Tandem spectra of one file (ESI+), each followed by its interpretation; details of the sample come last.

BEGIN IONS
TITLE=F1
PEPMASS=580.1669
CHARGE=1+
119.049 8 C8H7O+
140.068 7
147.044 11 C9H7O2+
175.039 42 C10H7O3+
194.045 14 C9H8NO4+
207.065 100 C11H11O4+
351.108 6 C17H19O8+
END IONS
Likely formula C26H29NO14 ([M+H]+, ion C26H30NO14+). Class: Cinnamic acids and derivatives. (p = 0.75). Observed at 3.2 min.

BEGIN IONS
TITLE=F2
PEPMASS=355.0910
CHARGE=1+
86.097 4
103.054 4 C8H7+
120.081 17 C8H10N+
131.049 7 C9H7O+
172.037 8 C8H7NNaO2+
188.032 17 C8H7NNaO3+
239.044 15 C11H8N2NaO3+
260.092 9 C14H14NO4+ (C2H2NNaO2 lost)
282.073 90 C14H13NNaO4+ (C2H3NO2 lost)
310.107 6
337.079 100 C16H14N2NaO5+ (H2O lost)
337.144 7
355.090 55 precursor
END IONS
Ion formula probably C16H16N2NaO6+. (p = 0.58). Observed at 3.0 min.

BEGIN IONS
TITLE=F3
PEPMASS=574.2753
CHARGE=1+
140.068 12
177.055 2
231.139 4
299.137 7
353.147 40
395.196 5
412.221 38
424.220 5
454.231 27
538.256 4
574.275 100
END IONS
Precursor loses C6H10O5 to 412.221. Tentative formulas, best first: C25H46NNaO10P+, score 0.11. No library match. Observed at 2.9 min.

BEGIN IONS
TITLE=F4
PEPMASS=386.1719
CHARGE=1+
103.054 20 C8H7+
107.049 10 C7H7O+
120.081 8 C8H10N+
130.065 39 C9H8N+
131.049 22 C9H7O+
132.081 22 C9H10N+
138.055 4 C7H8NO2+
166.050 45 C8H8NO3+
176.071 12 C10H10NO2+
193.061 9 C9H9N2O3+
295.107 9 C17H15N2O3+ (C3H9NO2 lost)
297.123 8 C17H17N2O3+ (C3H7NO2 lost)
313.118 9 C17H17N2O4+ (C3H7NO lost)
341.114 100 C18H17N2O5+ (C2H7N lost)
END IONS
Ion formula probably C20H24N3O5+. (p = 0.51). Observed at 3.2 min.

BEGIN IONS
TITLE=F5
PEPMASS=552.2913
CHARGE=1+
86.097 42 C5H12N+
116.071 14 C5H10NO2+
164.107 50 C10H14NO+
180.103 10 C10H14NO2+
183.150 36 C10H19N2O+
194.118 43 C11H16NO2+
211.144 42 C11H19N2O2+
212.128 34 C11H18NO3+
230.139 95 C11H20NO4+
261.160 48 C15H21N2O2+
277.154 39 C15H21N2O3+
291.169 21 C16H23N2O3+
309.180 26 C16H25N2O4+
324.228 28 C17H30N3O3+
437.312 13
468.249 100 C26H34N3O5+ (CH8O4 lost)
498.260 37 C27H36N3O6+ (3 H2O lost)
516.271 68 C27H38N3O7+ (2 H2O lost)
END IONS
Ion formula probably C27H42N3O9+. (p = 0.52). Observed at 2.9 min.

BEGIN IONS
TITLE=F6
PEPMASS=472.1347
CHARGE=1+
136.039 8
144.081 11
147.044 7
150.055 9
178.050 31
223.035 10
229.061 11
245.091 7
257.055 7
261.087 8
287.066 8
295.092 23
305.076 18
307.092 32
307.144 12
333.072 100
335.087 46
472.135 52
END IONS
Fragments with one fitting formula: 144.081 C10H10N+. Tentative formulas, best first: C22H22N3O9+, score 0.14. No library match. Observed at 2.9 min.

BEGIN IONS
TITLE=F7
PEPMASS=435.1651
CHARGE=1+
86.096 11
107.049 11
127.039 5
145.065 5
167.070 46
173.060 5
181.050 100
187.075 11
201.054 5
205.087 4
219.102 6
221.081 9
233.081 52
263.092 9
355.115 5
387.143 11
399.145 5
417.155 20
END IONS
Precursor loses H2O to 417.155. Fragments with one fitting formula: 127.039 C6H7O3+, 86.096 C5H12N+. Tentative formulas, best first: C23H23N4O5+, score 0.19. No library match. Observed at 2.9 min.

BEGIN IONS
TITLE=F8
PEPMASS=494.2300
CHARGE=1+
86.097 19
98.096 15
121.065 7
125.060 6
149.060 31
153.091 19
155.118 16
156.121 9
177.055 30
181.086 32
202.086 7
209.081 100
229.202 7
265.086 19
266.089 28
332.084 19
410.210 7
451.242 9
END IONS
Fragments with one fitting formula: 125.060 C7H9O2+, 98.096 C6H12N+, 86.097 C5H12N+. Commonly read as 86.097 (leucine or isoleucine immonium), though other structures fit. No confident formula. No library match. Observed at 2.8 min.

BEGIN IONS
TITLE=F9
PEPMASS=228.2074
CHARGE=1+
156.139 100 C9H18NO+ (C3H8N2 lost)
183.149 94 C10H19N2O+ (C2H7N lost)
END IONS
Ion formula probably C12H26N3O+. (p = 0.85). Observed at 2.9 min.

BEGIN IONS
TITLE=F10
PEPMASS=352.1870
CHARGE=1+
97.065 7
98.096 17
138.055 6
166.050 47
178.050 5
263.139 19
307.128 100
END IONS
Precursor loses C2H7N to 307.128. Tentative formulas, best first: C17H26N3O5+, score 0.84. Top candidate: [M+H]+ of C17H25N3O5. If C17H26N3O5+: peaks explained: 307.128 C15H19N2O5+, 263.139 C14H19N2O3+, 178.050 C9H8NO3+, 166.050 C8H8NO3+, 138.055 C7H8NO2+, 98.096 C6H12N+, 97.065 C6H9O+. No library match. Observed at 3.0 min.

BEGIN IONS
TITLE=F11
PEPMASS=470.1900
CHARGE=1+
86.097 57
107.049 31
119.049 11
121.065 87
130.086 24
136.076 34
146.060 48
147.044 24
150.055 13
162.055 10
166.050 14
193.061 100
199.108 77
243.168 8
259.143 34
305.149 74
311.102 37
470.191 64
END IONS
Fragments with one fitting formula: 121.065 C8H9O+, 107.049 C7H7O+, 86.097 C5H12N+. Commonly read as 86.097 (leucine or isoleucine immonium), though other structures fit. Tentative formulas, best first: C24H28N3O7+, score 0.08. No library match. Observed at 2.8 min.

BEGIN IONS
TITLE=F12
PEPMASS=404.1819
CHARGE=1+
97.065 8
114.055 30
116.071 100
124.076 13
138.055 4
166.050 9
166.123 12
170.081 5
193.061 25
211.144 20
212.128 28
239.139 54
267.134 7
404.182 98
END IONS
Tentative formulas, best first: C20H26N3O6+, score 0.59. Top candidate: [M+H]+ of C20H25N3O6. If C20H26N3O6+: peaks explained: 267.134 C13H19N2O4+, 239.139 C12H19N2O3+, 212.128 C11H18NO3+, 211.144 C11H19N2O2+, 193.061 C9H9N2O3+, 170.081 C8H12NO3+, 166.123 C10H16NO+, 166.050 C8H8NO3+, 138.055 C7H8NO2+, 124.076 C7H10NO+, 116.071 C5H10NO2+, 114.055 C5H8NO2+, 97.065 C6H9O+. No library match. Observed at 2.8 min.

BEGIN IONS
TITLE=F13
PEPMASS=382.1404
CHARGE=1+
130.065 8 C9H8N+
144.081 9 C10H10N+
169.076 13 C11H9N2+
170.060 100 C11H8NO+
178.049 14 C9H8NO3+
215.082 45 C12H11N2O2+
291.112 6 C18H15N2O2+ (C2H5NO3 lost)
309.123 30 C18H17N2O3+ (C2H3NO2 lost)
END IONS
Likely formula C20H19N3O5 ([M+H]+, ion C20H20N3O5+). (p = 0.76). Observed at 3.0 min.

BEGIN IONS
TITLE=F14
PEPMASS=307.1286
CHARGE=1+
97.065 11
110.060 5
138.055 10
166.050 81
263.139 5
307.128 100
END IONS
Tentative formulas, best first: C15H19N2O5+, score 0.89. Top candidate: [M+H]+ of C15H18N2O5. If C15H19N2O5+: fragment formulas: 263.139 C14H19N2O3+, 166.050 C8H8NO3+, 138.055 C7H8NO2+, 110.060 C6H8NO+, 97.065 C6H9O+. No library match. Observed at 3.0 min.

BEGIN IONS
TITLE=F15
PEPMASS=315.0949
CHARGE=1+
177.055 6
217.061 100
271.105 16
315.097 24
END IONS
Precursor loses CO2 to 271.105. Tentative formulas, best first: C14H14F3N2O3+, score 0.15; C14H16N2NaO5+, score 0.09. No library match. Observed at 2.9 min.

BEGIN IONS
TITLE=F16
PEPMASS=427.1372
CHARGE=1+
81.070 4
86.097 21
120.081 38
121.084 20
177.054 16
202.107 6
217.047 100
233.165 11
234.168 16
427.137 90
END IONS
Fragments with one fitting formula: 120.081 C8H10N+, 86.097 C5H12N+. Commonly read as 120.081 (phenylalanine immonium), 86.097 (leucine or isoleucine immonium), though other structures fit. No confident formula. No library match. Observed at 3.1 min.

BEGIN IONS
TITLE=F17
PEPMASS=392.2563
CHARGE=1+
86.097 100 C5H12N+
120.081 73 C8H10N+
138.053 4
149.023 7 C8H5O3+
166.087 4 C9H12NO2+
182.079 6
199.180 38 C11H23N2O+
227.176 15 C12H23N2O2+
233.165 40 C14H21N2O+
245.187 4 C12H25N2O3+
249.157 4
261.160 13 C15H21N2O2+
279.170 4 C15H23N2O3+
295.162 29
END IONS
Tentatively Leu-Ile-Phe, CCC(C)C(NC(=O)C(N)CC(C)C)C(=O)NC(Cc1ccccc1)C(=O)O or a related isomer (C21H33N3O4, [M+H]+). Class: Polypeptides. (p = 0.52). Observed at 3.0 min.
Ranked candidates for C21H33N3O4 [M+H]+: 14% Leu-Leu-Phe, CC(C)CC(N)C(=O)NC(CC(C)C)C(=O)NC(Cc1ccccc1)C(=O)O | 5% Ile-Leu-Phe, CCC(C)C(N)C(=O)NC(CC(C)C)C(=O)NC(Cc1ccccc1)C(=O)O | 4% Ile-Ile-Phe, CCC(C)C(N)C(=O)NC(C(=O)NC(Cc1ccccc1)C(=O)O)C(C)CC | 3% Leu-Ile-Phe, CCC(C)C(NC(=O)C(N)CC(C)C)C(=O)NC(Cc1ccccc1)C(=O)O | 74% something else

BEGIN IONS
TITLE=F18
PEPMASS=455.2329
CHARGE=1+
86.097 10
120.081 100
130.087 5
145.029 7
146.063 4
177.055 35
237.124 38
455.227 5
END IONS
Fragments with one fitting formula: 130.087 C6H12NO2+, 120.081 C8H10N+, 86.097 C5H12N+. Commonly read as 120.081 (phenylalanine immonium), though other structures fit. Tentative formulas, best first: C21H35N4O5S+, score 0.10. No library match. Observed at 3.1 min.

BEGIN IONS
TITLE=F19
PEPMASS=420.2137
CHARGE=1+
86.097 100 C5H12N+
106.050 18 C3H8NO3+
130.086 17 C6H12NO2+
132.102 31 C6H14NO2+
138.055 8 C7H8NO2+
140.107 9 C8H14NO+
150.055 10 C8H8NO2+
166.050 13 C8H8NO3+
182.154 17 C11H20NO+
193.061 46 C9H9N2O3+
255.170 51 C13H23N2O3+
261.124 6 C14H17N2O3+
420.215 85 precursor
END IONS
Ion formula probably C21H30N3O6+. (p = 0.51). Observed at 3.1 min.

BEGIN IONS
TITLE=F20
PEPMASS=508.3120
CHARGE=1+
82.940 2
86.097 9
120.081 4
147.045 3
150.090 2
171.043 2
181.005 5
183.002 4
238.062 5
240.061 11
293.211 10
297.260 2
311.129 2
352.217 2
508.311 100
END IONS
Fragments with one fitting formula: 120.081 C8H10N+, 86.097 C5H12N+. Commonly read as 120.081 (phenylalanine immonium), 86.097 (leucine or isoleucine immonium), though other structures fit. No confident formula. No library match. Observed at 3.1 min.

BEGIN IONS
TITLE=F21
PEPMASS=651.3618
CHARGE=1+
86.097 9 C5H12N+
164.107 23 C10H14NO+
194.118 22 C11H16NO2+
212.128 22 C11H18NO3+
230.139 56 C11H20NO4+
248.150 10 C11H22NO5+
263.139 100 C14H19N2O3+
277.191 43 C16H25N2O2+
279.207 10 C16H27N2O2+
305.185 23 C17H25N2O3+
307.201 43 C17H27N2O3+
325.212 18 C17H29N2O4+
335.196 30 C18H27N2O4+
343.222 8 C17H31N2O5+
353.208 7 C18H29N2O5+
371.218 7 C18H31N2O6+
567.317 11
597.331 8 C32H45N4O7+ (3 H2O lost)
END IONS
Ion formula probably C32H51N4O10+. A better scan would help confirm this. (p = 0.75). Observed at 3.0 min.

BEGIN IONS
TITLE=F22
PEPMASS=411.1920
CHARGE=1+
145.029 26 C9H5O2+
147.044 36 C9H7O2+ coumaroyl acylium
177.055 100 C10H9O3+ feruloyl acylium
218.118 7 C13H16NO2+
235.144 29 C13H19N2O2+
265.154 23 C14H21N2O3+
END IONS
Likely COc1cc(C=CC(=O)NCCCCNC(=O)C=Cc2ccc(O)cc2)ccc1O (C23H26N2O5, [M+H]+). (p = 0.73). Observed at 3.2 min.
Ranked candidates for C23H26N2O5 [M+H]+: 73% COc1cc(C=CC(=O)NCCCCNC(=O)C=Cc2ccc(O)cc2)ccc1O | 4% Coumaroyl feruloylputrescine, COc1cc(C=CC(=O)N(CCCCN)C(=O)C=Cc2ccc(O)cc2)ccc1O | 23% something else

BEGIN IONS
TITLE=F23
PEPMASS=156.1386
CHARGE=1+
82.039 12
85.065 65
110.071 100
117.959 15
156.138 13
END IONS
Ion formula probably C9H18NO+. Observed at 2.9 min.

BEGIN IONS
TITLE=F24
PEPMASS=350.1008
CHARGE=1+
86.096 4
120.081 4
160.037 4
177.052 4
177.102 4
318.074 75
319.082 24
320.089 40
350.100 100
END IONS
Precursor loses CH2O to 320.089, CH4O to 318.074. Fragments with one fitting formula: 120.081 C8H10N+, 86.096 C5H12N+. Tentative formulas, best first: C16H20N3O2S2+, score 0.08. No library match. Observed at 3.0 min.

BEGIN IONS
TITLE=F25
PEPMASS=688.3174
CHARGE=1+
85.029 90 C4H5O2+
86.096 12
97.029 29 C5H5O2+
109.028 11 C6H5O2+
127.039 45 C6H7O3+
141.018 100 C6H5O4+
145.050 80 C6H9O4+
147.044 17 C9H7O2+
159.029 14 C6H7O5+
163.060 20 C6H11O5+
204.102 17 C12H14NO2+
265.086 11 C17H13O3+
269.189 11 C19H25O+
287.201 24 C19H27O2+
315.195 13 C20H27O3+
333.205 21 C20H29O4+
389.217 11 C19H33O8+
505.276 15
END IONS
Likely formula C32H46O15 ([M+NH4]+, ion C32H50NO15+). (p = 0.77). Observed at 3.1 min.

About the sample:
Sample origin: Zea mays, Bacillus subtilis
Acquired on: Q-Exactive
Study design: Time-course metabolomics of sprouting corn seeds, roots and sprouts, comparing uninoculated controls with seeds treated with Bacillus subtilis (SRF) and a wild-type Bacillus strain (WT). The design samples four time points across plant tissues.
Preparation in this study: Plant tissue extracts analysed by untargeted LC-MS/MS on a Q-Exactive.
Material: seed
Time: time point T3
Dataset: Corn Time Laps II
MassIVE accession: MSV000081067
